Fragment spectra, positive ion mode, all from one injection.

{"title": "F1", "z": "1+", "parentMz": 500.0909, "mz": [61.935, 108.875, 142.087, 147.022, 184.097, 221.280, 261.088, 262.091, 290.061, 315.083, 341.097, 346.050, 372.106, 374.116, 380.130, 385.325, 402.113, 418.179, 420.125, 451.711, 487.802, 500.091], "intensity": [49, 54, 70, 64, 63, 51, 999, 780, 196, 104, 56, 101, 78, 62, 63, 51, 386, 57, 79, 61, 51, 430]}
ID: Neutral losses: H3PO4 to 402.113. Retention time: 1.1 min.

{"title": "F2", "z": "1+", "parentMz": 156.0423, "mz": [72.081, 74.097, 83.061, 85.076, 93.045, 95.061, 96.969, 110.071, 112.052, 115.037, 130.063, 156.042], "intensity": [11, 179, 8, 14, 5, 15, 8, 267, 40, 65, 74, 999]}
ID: Neutral losses: CO2 to 112.052. Retention time: 0.6 min.

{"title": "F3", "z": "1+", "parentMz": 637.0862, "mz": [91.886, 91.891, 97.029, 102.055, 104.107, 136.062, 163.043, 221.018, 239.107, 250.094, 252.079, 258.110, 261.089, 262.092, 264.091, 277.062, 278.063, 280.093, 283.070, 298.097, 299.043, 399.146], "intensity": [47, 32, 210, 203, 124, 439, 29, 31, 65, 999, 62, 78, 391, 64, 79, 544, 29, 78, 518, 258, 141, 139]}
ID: Not annotated. Retention time: 0.7 min.

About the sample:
Organism: Mus musculus
Mass spectrometer: Q Exactive
Preparation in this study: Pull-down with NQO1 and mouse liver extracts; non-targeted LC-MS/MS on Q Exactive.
Material: liver extract
Study: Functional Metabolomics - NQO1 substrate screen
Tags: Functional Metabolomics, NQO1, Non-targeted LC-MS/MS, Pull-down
